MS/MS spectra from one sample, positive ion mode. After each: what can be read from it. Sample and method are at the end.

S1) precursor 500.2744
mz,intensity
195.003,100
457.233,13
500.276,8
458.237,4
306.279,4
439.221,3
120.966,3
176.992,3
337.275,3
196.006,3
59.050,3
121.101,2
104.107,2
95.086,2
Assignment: Ion C23H44NNaO7P+, likely [M+Na]+ of C23H44NO7P; structure open. Class: Glycerophospholipids. (p = 0.97). RT = 302 s.
Peak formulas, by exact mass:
m/z 195.003 C3H9NaO6P+
m/z 457.233 C21H39NaO7P+ loss of C2H5N
m/z 500.276 precursor
Structure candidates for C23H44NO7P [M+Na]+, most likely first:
GP-NAE 18:2, CCCCCC=CCC=CCCCCCCCC(=O)NCCOP(=O)(O)OCC(O)CO 0.24
not listed 0.76

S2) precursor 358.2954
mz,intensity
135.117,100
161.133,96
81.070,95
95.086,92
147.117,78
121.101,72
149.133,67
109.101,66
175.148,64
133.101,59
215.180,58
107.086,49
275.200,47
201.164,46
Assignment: Ion formula C20H40NO4+; adduct and structure open. Class: Fatty Acyls. A better scan would help confirm this. (p = 0.96). RT = 294 s.
Peak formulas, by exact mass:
m/z 81.070 C6H9+
m/z 95.086 C7H11+
m/z 107.086 C8H11+
m/z 109.101 C8H13+
m/z 121.101 C9H13+
m/z 133.101 C10H13+
m/z 135.117 C10H15+
m/z 147.117 C11H15+
m/z 149.133 C11H17+
m/z 161.133 C12H17+
m/z 175.148 C13H19+

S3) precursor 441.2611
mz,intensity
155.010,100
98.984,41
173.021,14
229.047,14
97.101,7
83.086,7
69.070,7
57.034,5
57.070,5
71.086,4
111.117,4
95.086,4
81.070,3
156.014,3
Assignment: Tentatively the lipid LPG O-14:1 (C20H41O8P, [M+H]+). (p = 0.64). RT = 306 s.
Peak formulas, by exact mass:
m/z 57.034 C3H5O+
m/z 57.070 C4H9+
m/z 69.070 C5H9+
m/z 71.086 C5H11+
m/z 83.086 C6H11+
m/z 97.101 C7H13+
m/z 98.984 H4O4P+
m/z 111.117 C8H15+
m/z 155.010 C3H8O5P+
m/z 173.021 C3H10O6P+
m/z 229.047 C6H14O7P+

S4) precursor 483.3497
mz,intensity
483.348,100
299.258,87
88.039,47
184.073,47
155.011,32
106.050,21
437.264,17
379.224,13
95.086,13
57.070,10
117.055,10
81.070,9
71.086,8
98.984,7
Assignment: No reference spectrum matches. Formula: undetermined. Small ions: 117.055 C5H9O3+, 106.050 C3H8NO3+, 95.086 C7H11+, 88.039 C3H6NO2+, 81.070 C6H9+, 71.086 C5H11+, 57.070 C4H9+. RT = 299 s

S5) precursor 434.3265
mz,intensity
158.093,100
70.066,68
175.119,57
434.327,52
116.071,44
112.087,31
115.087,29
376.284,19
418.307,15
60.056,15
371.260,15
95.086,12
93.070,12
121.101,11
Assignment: Ion formula C26H44NO4+; adduct and structure open. A better scan would help confirm this. (p = 0.98). RT = 289 s.
Peak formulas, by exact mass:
m/z 93.070 C7H9+
m/z 95.086 C7H11+
m/z 121.101 C9H13+
m/z 371.260 C24H35O3+ loss of C2H9NO
m/z 376.284 C23H38NO3+ loss of C3H6O
m/z 418.307 C26H42O4+•
m/z 434.327 precursor

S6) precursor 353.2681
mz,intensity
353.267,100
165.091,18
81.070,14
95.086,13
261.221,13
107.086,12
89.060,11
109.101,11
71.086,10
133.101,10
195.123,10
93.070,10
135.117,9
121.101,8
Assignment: Tentatively the lipid MG 18:3 (C21H36O4, [M+H]+). (p = 0.52). RT = 305 s.
Peak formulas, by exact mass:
m/z 71.086 C5H11+
m/z 81.070 C6H9+
m/z 93.070 C7H9+
m/z 95.086 C7H11+
m/z 107.086 C8H11+
m/z 109.101 C8H13+
m/z 121.101 C9H13+
m/z 133.101 C10H13+
m/z 135.117 C10H15+
m/z 165.091 C10H13O2+
m/z 261.221 C18H29O+ loss of C3H8O3
m/z 353.267 precursor

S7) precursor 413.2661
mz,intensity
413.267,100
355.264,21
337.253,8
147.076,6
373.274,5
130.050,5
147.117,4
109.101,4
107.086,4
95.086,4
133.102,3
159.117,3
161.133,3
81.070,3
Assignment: Ion C24H38NaO4+, likely [M+Na]+ of C24H38O4; structure open. Class: Steroids and steroid derivatives. (p = 0.97). RT = 300 s.
Peak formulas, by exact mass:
m/z 81.070 C6H9+
m/z 95.086 C7H11+
m/z 107.086 C8H11+
m/z 109.101 C8H13+
m/z 133.102 C10H13+
m/z 147.117 C11H15+
m/z 159.117 C12H15+
m/z 161.133 C12H17+
m/z 413.267 precursor
Structure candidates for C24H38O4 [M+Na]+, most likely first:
Apocholic acid, CC(CCC(=O)O)C1CCC2=C3CCC4CC(O)CCC4(C)C3CC(O)C21C 0.21
3a,7k-chenodeoxy-cholic-acid, CC(CCC(=O)O)C1CCC2C3C(=O)CC4CC(O)CCC4(C)C3CCC12C 0.19
6beta-Hydroxy-3-oxo-5beta-cholan-24-oic Acid, CC(CCC(=O)O)C1CCC2C3CC(O)C4CC(=O)CCC4(C)C3CCC12C 0.06
3beta-Hydroxy-11-oxo-5beta-cholan-24-oic Acid, CC(CCC(=O)O)C1CCC2C3CCC4CC(O)CCC4(C)C3C(=O)CC12C 0.06
not listed 0.48

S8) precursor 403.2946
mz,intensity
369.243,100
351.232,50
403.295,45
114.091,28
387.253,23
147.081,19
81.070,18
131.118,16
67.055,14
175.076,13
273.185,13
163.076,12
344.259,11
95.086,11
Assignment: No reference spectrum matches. Tentative formulas, best first: C24H39N2O3+ 0.15. Small ions: 95.086 C7H11+, 81.070 C6H9+, 67.055 C5H7+. RT = 288 s

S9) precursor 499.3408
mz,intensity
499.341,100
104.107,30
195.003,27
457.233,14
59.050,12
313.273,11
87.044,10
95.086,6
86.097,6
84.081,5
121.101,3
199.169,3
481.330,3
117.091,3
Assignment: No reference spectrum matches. Formula: undetermined. Precursor loses H2O to 481.330. Small ions: 121.101 C9H13+, 104.107 C5H14NO+, 95.086 C7H11+, 87.044 C4H7O2+, 86.097 C5H12N+, 84.081 C5H10N+, 59.050 C3H7O+. Commonly read as 104.107 (choline), 84.081 (lysine or pipecolate immonium), though other structures fit. RT = 304 s

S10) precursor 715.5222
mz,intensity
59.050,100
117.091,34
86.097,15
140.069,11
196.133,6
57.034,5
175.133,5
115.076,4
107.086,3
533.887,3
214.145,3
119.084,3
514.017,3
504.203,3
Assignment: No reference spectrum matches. Formula: undetermined. Small ions: 86.097 C5H12N+, 59.050 C3H7O+, 57.034 C3H5O+. Commonly read as 86.097 (leucine or isoleucine immonium), though other structures fit. RT = 303 s

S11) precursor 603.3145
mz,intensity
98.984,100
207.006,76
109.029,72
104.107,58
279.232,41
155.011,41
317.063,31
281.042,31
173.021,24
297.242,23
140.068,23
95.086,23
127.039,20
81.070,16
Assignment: Best ion formula, uncertain: C26H52O13P+. (p = 0.54). RT = 304 s.
Peak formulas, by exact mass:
m/z 81.070 C6H9+
m/z 95.086 C7H11+
m/z 98.984 H4O4P+
m/z 109.029 C6H5O2+
m/z 127.039 C6H7O3+
m/z 155.011 C3H8O5P+
m/z 173.021 C3H10O6P+
m/z 207.006 C6H8O6P+
m/z 279.232 C18H31O2+
m/z 281.042 C9H14O8P+
m/z 297.242 C18H33O3+
m/z 317.063 C9H18O10P+

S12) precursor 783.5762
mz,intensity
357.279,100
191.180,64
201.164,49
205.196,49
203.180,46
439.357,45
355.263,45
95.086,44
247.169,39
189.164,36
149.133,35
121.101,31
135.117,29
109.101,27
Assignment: Tentatively CC(CCC(=O)O)C1CCC2C3C(O)CC4CC(OC(=O)CCC(C)C5CCC6C7C(O)CC8CC(O)CCC8(C)C7CC(O)C56C)CCC4(C)C3CCC12C or a related isomer (C48H78O8, [M+H]+). Class: Steroids and steroid derivatives. A better scan would help confirm this. (p = 0.52). RT = 300 s.
Peak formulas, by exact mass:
m/z 95.086 C7H11+
m/z 109.101 C8H13+
m/z 121.101 C9H13+
m/z 135.117 C10H15+
m/z 149.133 C11H17+
m/z 189.164 C14H21+
m/z 191.180 C14H23+
m/z 201.164 C15H21+
m/z 203.180 C15H23+
m/z 205.196 C15H25+
m/z 247.169 C16H23O2+
m/z 355.263 C24H35O2+
m/z 357.279 C24H37O2+
m/z 439.357 C30H47O2+
Structure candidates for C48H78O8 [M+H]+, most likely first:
CC(CCC(=O)O)C1CCC2C3C(O)CC4CC(OC(=O)CCC(C)C5CCC6C7C(O)CC8CC(O)CCC8(C)C7CC(O)C56C)CCC4(C)C3CCC12C 0.28
CC(CCC(=O)OC1CCC2(C)C(C1)CC(O)C1C2CC(O)C2(C)C(C(C)CCC(=O)O)CCC12)C1CCC2C3CCC4CC(O)CCC4(C)C3CC(O)C12C 0.15
CC(CCC(=O)OC(=O)CCC(C)C1CCC2C3C(O)CC4CC(O)CCC4(C)C3CC(O)C12C)C1CCC2C3C(O)CC4CC(O)CCC4(C)C3CCC12C 0.11
CC(CCC(=O)OC1CCC2(C)C(C1)CC(O)C1C2CC(O)C2(C)C(C(C)CCC(=O)O)CCC12)C1CCC2C3C(O)CC4CC(O)CCC4(C)C3CCC12C 0.10
not listed 0.36

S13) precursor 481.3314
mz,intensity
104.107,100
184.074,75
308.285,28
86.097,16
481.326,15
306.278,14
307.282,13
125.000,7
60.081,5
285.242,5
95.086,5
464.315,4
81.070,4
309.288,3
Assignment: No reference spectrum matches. Formula: undetermined. Small ions: 104.107 C5H14NO+, 86.097 C5H12N+, 60.081 C3H10N+. Commonly read as 104.107 (choline), though other structures fit. RT = 301 s

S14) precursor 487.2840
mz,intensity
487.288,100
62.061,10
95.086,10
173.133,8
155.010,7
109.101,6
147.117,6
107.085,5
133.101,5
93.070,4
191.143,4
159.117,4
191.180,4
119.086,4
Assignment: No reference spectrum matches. Formula: undetermined. Small ions: 173.133 C13H17+, 159.117 C12H15+, 147.117 C11H15+, 133.101 C10H13+, 119.086 C9H11+, 109.101 C8H13+, 107.085 C8H11+, 95.086 C7H11+, 93.070 C7H9+, 62.061 C2H8NO+. RT = 305 s

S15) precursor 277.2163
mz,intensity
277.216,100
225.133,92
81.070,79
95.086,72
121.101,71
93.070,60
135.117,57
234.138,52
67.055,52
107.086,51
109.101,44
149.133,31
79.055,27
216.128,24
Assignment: Ion formula C18H29O2+; adduct and structure open. (p = 1.00). RT = 297 s.
Peak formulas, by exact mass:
m/z 67.055 C5H7+
m/z 79.055 C6H7+
m/z 81.070 C6H9+
m/z 93.070 C7H9+
m/z 95.086 C7H11+
m/z 107.086 C8H11+
m/z 109.101 C8H13+
m/z 121.101 C9H13+
m/z 135.117 C10H15+
m/z 149.133 C11H17+
m/z 277.216 precursor

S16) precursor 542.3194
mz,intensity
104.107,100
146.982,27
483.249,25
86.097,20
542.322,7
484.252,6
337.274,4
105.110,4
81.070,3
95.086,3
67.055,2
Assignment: Ion C26H50NNaO7P+, likely [M+Na]+ of C26H50NO7P; structure open. Class: Glycerophospholipids. (p = 0.97). RT = 303 s.
Peak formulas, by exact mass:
m/z 86.097 C5H12N+
m/z 104.107 C5H14NO+
m/z 146.982 C2H5NaO4P+
m/z 483.249 C23H41NaO7P+ loss of C3H9N
m/z 542.322 precursor

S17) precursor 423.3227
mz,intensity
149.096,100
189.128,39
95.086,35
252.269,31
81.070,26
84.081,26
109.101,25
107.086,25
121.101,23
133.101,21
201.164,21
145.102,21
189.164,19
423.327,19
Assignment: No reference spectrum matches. Tentative formulas, best first: C24H43N2O4+ 0.54. If right, neutral C24H42N2O4, [M+H]+. Assuming C24H43N2O4+: main product ions: 252.269 C17H34N+, 201.164 C15H21+, 189.164 C14H21+, 189.128 C13H17O+, 149.096 C10H13O+, 145.102 C11H13+, 133.101 C10H13+, 121.101 C9H13+, 109.101 C8H13+, 107.086 C8H11+, 95.086 C7H11+, 84.081 C5H10N+, 81.070 C6H9+. RT = 305 s

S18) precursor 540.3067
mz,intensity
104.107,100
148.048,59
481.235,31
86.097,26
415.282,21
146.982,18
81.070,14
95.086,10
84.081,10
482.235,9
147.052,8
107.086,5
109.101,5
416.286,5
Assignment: Tentatively the lipid LPC 18:3 (C26H48NO7P, [M+Na]+). (p = 0.55). RT = 298 s.
Peak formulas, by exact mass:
m/z 81.070 C6H9+
m/z 84.081 C5H10N+
m/z 86.097 C5H12N+
m/z 95.086 C7H11+
m/z 104.107 C5H14NO+
m/z 107.086 C8H11+
m/z 109.101 C8H13+
m/z 146.982 C2H5NaO4P+
m/z 481.235 C23H39NaO7P+ loss of C3H9N

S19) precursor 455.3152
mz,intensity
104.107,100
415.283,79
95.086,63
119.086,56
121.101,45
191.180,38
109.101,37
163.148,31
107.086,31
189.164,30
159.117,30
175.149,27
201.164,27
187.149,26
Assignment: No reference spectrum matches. Formula: undetermined. Small ions: 163.148 C12H19+, 159.117 C12H15+, 121.101 C9H13+, 119.086 C9H11+, 109.101 C8H13+, 107.086 C8H11+, 104.107 C5H14NO+, 95.086 C7H11+. Commonly read as 104.107 (choline), though other structures fit. RT = 298 s

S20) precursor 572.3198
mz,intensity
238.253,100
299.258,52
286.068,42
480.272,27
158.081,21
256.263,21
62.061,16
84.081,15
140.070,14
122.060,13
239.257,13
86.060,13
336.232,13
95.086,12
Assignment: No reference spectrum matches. Tentative formulas, best first: C25H51NO11P+ 0.22. Small ions: 95.086 C7H11+, 86.060 C4H8NO+, 84.081 C5H10N+, 62.061 C2H8NO+. Commonly read as 84.081 (lysine or pipecolate immonium), though other structures fit. RT = 296 s

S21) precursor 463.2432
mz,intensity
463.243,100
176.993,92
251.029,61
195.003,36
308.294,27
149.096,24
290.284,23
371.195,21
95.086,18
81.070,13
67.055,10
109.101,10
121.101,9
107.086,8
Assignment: Tentatively the lipid LPG O-14:1 (C20H41O8P, [M+Na]+). (p = 0.69). RT = 307 s.
Peak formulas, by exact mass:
m/z 67.055 C5H7+
m/z 81.070 C6H9+
m/z 95.086 C7H11+
m/z 107.086 C8H11+
m/z 109.101 C8H13+
m/z 121.101 C9H13+
m/z 149.096 C10H13O+
m/z 176.993 C3H7NaO5P+
m/z 195.003 C3H9NaO6P+
m/z 251.029 C6H13NaO7P+
m/z 371.195 C17H33NaO5P+ loss of C3H8O3
m/z 463.243 precursor

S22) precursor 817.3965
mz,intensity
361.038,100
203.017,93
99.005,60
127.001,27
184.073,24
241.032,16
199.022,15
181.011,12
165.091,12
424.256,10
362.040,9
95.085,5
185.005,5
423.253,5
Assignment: Tentatively Betavulgaroside IV, CC1(C)CCC2(C(=O)O)CCC3(C)C(=CCC4C5(C)CCC(OC6OC(C(=O)O)C(O)C(OC(OCC(=O)O)C(O)C(=O)O)C6O)C(C)(C)C5CCC43C)C2C1 or a related isomer (C41H62O15, [M+Na]+). (p = 0.70). RT = 297 s.
Peak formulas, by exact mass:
m/z 95.085 C7H11+
m/z 99.005 C2H4NaO3+
m/z 127.001 C3H4NaO4+
m/z 165.091 C10H13O2+
m/z 181.011 C6H6NaO5+
m/z 184.073 C9H12O4+•
m/z 185.005 C5H6NaO6+
m/z 199.022 C6H8NaO6+
m/z 203.017 C5H8NaO7+
m/z 241.032 C8H10NaO7+
Structure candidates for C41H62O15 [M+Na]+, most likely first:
Betavulgaroside IV, CC1(C)CCC2(C(=O)O)CCC3(C)C(=CCC4C5(C)CCC(OC6OC(C(=O)O)C(O)C(OC(OCC(=O)O)C(O)C(=O)O)C6O)C(C)(C)C5CCC43C)C2C1 0.70
not listed 0.30

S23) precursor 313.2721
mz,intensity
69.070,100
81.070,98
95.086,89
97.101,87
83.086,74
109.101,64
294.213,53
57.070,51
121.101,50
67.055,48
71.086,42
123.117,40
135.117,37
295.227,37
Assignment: Probably FA 18:1;O methyl ester, C19H36O3, as [M+H]+. (p = 0.79). RT = 305 s.
Peak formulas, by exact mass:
m/z 57.070 C4H9+
m/z 67.055 C5H7+
m/z 69.070 C5H9+
m/z 71.086 C5H11+
m/z 81.070 C6H9+
m/z 83.086 C6H11+
m/z 95.086 C7H11+
m/z 97.101 C7H13+
m/z 109.101 C8H13+
m/z 121.101 C9H13+
m/z 123.117 C9H15+
m/z 135.117 C10H15+

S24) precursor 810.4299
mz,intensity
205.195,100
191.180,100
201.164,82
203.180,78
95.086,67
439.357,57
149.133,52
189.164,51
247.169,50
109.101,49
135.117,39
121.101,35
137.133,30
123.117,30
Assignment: Ion C41H64NO15+, likely [M+NH4]+ of C41H60O15; structure open. (p = 0.70). RT = 299 s.
Peak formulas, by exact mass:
m/z 95.086 C7H11+
m/z 109.101 C8H13+
m/z 121.101 C9H13+
m/z 123.117 C9H15+
m/z 135.117 C10H15+
m/z 137.133 C10H17+
m/z 149.133 C11H17+
m/z 189.164 C14H21+
m/z 191.180 C14H23+
m/z 201.164 C15H21+
m/z 203.180 C15H23+
m/z 205.195 C15H25+
m/z 247.169 C16H23O2+
m/z 439.357 C30H47O2+
Structure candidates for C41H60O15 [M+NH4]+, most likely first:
Betavulgaroside II, CC1(C)CCC2(C(=O)O)CCC3(C)C(=CCC4C5(C)CCC(OC6OC(C(=O)O)C7OC(O)(C(=O)O)C(OCC(=O)O)OC7C6O)C(C)(C)C5CCC43C)C2C1 0.19
CC1(C)CCC2(C(=O)OC3OC(C(=O)O)C(O)C(O)C3O)CCC3(C)C(=CCC4C5(C)CCC(OC6OC(C(=O)O)C(=O)OC6O)C(C)(C)C5CCC43C)C2C1 (in silico) 0.04
not listed 0.77

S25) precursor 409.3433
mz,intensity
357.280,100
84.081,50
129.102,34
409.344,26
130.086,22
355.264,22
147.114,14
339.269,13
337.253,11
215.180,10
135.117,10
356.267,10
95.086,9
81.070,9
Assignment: Best ion formula, uncertain: C24H45N2O3+. Some main peaks are unassigned, so the spectrum may be mixed. RT = 297 s

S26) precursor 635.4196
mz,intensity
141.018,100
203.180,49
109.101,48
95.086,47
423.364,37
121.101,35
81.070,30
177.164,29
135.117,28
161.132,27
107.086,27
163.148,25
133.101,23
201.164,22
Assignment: Ion C36H59O9+, likely [M+H]+ of C36H58O9; structure open. (p = 0.89). RT = 288 s.
Peak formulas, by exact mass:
m/z 81.070 C6H9+
m/z 95.086 C7H11+
m/z 107.086 C8H11+
m/z 109.101 C8H13+
m/z 121.101 C9H13+
m/z 133.101 C10H13+
m/z 135.117 C10H15+
m/z 141.018 C6H5O4+
m/z 161.132 C12H17+
m/z 163.148 C12H19+
m/z 177.164 C13H21+
m/z 201.164 C15H21+
m/z 203.180 C15H23+
m/z 423.364 C30H47O+
Structure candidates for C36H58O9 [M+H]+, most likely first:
soyasapogenol B 3-O-beta-glucuronide, CC1(C)CC(O)C2(C)CCC3(C)C(=CCC4C5(C)CCC(OC6OC(C(=O)O)C(O)C(O)C6O)C(C)(CO)C5CCC43C)C2C1 0.17
not listed 0.83

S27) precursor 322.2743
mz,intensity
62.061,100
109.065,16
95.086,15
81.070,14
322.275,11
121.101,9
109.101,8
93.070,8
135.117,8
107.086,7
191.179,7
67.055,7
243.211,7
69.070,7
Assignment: Tentatively the lipid NAE 18:3 (C20H35NO2, [M+H]+). (p = 0.96). RT = 293 s.
Peak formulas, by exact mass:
m/z 62.061 C2H8NO+
m/z 67.055 C5H7+
m/z 69.070 C5H9+
m/z 81.070 C6H9+
m/z 93.070 C7H9+
m/z 95.086 C7H11+
m/z 107.086 C8H11+
m/z 109.065 C7H9O+
m/z 109.101 C8H13+
m/z 121.101 C9H13+
m/z 135.117 C10H15+
m/z 191.179 C14H23+
m/z 243.211 C18H27+ loss of C2H9NO2
m/z 322.275 precursor

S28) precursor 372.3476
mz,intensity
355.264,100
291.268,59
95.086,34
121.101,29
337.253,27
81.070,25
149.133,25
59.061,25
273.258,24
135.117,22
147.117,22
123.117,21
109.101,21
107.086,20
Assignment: Best ion formula, uncertain: C22H46NO3+. The call may need more than this one scan. (p = 0.51). RT = 294 s.
Peak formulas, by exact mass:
m/z 81.070 C6H9+
m/z 95.086 C7H11+
m/z 107.086 C8H11+
m/z 109.101 C8H13+
m/z 121.101 C9H13+
m/z 123.117 C9H15+
m/z 135.117 C10H15+
m/z 147.117 C11H15+
m/z 149.133 C11H17+
m/z 273.258 C20H33+ loss of C2H13NO3
m/z 291.268 C20H35O+ loss of C2H11NO2

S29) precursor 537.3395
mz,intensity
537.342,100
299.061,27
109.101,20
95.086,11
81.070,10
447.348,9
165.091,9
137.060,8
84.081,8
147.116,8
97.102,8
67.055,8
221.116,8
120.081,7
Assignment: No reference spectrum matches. Formula: undetermined. Small ions: 109.101 C8H13+, 97.102 C7H13+, 95.086 C7H11+, 84.081 C5H10N+, 81.070 C6H9+, 67.055 C5H7+. Commonly read as 84.081 (lysine or pipecolate immonium), though other structures fit. RT = 300 s

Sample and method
Sample origin: Mus musculus
Acquired on: Q Exactive
Run details: strain: C57BL/6N; material: feces; method: C18 UHPLC, Q Exactive, positive mode
Data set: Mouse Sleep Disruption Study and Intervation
Keywords: Sleep Disruption
